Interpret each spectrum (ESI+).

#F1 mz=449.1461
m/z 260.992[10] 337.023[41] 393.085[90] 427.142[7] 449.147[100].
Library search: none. Candidate ion formulas, none certain: C21H26N2O7P+ (score 0.13, explains 63%). Mass differences fit C4H8 to 393.085. Elutes at 0.9 min.

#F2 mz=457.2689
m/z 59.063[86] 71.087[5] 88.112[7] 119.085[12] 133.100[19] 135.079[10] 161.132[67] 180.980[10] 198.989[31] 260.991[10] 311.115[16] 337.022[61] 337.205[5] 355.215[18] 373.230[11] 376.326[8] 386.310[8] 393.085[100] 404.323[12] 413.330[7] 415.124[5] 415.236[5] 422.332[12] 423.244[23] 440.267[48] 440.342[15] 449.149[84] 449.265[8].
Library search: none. No confident formula. Low-mass fragments fit 119.085 C9H11+, 88.112 C5H14N+. Elutes at 0.9 min.

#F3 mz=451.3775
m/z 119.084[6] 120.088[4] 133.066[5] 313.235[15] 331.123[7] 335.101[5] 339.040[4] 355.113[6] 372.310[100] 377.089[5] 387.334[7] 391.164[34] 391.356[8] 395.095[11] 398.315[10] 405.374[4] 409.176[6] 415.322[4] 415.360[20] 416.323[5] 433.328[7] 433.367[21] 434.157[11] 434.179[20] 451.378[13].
Ion formula probably C28H51O4+. Elutes at 1.1 min.

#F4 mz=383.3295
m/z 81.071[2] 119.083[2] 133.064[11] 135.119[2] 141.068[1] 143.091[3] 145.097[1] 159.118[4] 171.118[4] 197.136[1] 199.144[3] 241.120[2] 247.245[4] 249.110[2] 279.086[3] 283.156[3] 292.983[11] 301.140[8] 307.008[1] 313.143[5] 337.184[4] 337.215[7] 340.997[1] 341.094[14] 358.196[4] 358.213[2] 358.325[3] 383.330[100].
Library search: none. No confident formula. Low-mass fragments fit 171.118 C13H15+, 159.118 C12H15+, 145.097 C6H13N2O2+, 81.071 C6H9+. Elutes at 1.1 min.

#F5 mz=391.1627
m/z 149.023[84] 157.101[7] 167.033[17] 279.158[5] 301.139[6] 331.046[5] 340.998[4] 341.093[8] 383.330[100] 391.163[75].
Ion formula probably C21H24N2NaO4+. Elutes at 1.1 min.
Fragment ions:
391.163 C21H24N2NaO4+ precursor
167.033 C8H7O4+
157.101 C12H13+
149.023 C8H5O3+

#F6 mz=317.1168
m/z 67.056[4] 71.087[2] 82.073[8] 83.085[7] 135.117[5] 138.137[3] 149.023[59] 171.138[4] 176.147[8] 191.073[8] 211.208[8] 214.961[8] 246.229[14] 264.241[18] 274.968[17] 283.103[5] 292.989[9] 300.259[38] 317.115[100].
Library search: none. No confident formula. Low-mass fragments fit 135.117 C10H15+, 83.085 C6H11+. Elutes at 1.2 min.

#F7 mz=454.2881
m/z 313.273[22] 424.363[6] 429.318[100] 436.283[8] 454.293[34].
Ion formula C21H45NO7P+; adduct and structure open. Much of the strong signal is not assigned to this ion. Elutes at 1.8 min.

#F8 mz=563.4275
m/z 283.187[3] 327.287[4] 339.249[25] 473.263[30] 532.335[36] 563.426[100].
Ion formula probably C32H60NaO6+. This ion alone may not settle the call. Elutes at 1.9 min.

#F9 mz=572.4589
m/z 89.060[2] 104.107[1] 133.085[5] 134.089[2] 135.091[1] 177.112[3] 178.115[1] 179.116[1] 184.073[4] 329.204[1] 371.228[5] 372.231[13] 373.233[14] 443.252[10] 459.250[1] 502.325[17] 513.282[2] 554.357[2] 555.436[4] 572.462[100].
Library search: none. No confident formula. Mass differences fit NH3 to 555.436. Low-mass fragments fit 89.060 C4H9O2+. Elutes at 1.9 min.

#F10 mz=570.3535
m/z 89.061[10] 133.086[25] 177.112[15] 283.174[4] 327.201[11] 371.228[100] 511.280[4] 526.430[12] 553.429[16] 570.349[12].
Ion formula C28H54NNaO7P+; adduct and structure open. This ion alone may not settle the call. Elutes at 2.0 min.

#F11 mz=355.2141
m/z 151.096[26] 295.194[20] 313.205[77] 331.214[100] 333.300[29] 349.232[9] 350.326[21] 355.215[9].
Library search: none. No confident formula. Mass differences fit C2H2O to 313.205, C2H4O2 to 295.194. Elutes at 2.3 min.

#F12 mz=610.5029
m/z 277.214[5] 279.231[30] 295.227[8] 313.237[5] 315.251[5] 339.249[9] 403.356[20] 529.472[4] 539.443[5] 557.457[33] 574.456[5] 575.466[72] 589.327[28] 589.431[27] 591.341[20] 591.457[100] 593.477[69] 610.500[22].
Ion C36H68NO6+, likely [M+NH4]+ of C36H64O6; structure open. Elutes at 2.3 min.
Fragment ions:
610.500 C36H68NO6+ precursor
593.477 C36H65O6+ (loss of NH3)
575.466 C36H63O5+ (loss of H2O + NH3)
557.457 C36H61O4+ (loss of 2 H2O + NH3)
539.443 C36H59O3+ (loss of H9NO3)
403.356 C27H47O2+
315.251 C18H35O4+
313.237 C18H33O4+
295.227 C18H31O3+
279.231 C18H31O2+

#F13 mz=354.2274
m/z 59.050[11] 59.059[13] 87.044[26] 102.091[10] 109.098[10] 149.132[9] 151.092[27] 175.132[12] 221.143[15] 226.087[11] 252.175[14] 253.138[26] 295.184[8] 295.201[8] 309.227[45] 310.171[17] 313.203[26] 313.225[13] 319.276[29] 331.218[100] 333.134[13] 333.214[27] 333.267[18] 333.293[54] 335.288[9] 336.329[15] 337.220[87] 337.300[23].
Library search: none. No confident formula. Low-mass fragments fit 149.132 C11H17+, 87.044 C4H7O2+, 59.050 C3H7O+. Elutes at 2.3 min.

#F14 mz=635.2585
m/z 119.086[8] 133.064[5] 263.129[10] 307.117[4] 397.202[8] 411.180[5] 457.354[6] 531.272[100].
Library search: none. Candidate ion formulas, none certain: C37H40NaO8+ (score 0.20, explains 86%). Low-mass fragments fit 119.086 C9H11+. Elutes at 2.7 min.

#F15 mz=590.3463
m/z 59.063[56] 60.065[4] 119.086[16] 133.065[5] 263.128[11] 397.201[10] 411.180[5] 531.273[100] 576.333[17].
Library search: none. No confident formula. Mass differences fit C3H9N to 531.273. Low-mass fragments fit 119.086 C9H11+. Elutes at 2.9 min.

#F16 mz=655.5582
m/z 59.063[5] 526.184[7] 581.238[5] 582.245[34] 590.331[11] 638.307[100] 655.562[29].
Ion formula probably C38H75N2O6+. This ion alone may not settle the call. Much of the strong signal is not assigned to this ion. Elutes at 2.9 min.

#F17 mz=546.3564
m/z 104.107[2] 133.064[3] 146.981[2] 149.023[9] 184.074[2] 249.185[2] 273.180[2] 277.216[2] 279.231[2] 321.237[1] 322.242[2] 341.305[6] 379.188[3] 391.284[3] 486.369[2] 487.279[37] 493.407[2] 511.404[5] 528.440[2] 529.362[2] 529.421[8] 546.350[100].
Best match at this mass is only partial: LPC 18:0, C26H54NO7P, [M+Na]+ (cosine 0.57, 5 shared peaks). No confident formula. Elutes at 2.9 min.

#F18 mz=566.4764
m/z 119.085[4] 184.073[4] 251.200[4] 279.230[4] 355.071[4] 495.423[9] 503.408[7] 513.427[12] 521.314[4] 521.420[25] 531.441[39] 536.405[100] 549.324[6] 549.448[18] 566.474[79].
Ion formula probably C34H64NO5+. Elutes at 3.0 min.

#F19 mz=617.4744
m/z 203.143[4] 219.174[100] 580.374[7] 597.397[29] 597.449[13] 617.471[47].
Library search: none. Candidate ion formulas, none certain: C38H65O6+ (score 0.17, explains 53%). Elutes at 3.2 min.

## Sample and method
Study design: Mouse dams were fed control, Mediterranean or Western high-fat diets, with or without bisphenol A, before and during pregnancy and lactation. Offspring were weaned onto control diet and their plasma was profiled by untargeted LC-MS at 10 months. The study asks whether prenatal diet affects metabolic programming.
Run type: pooled QC
Title: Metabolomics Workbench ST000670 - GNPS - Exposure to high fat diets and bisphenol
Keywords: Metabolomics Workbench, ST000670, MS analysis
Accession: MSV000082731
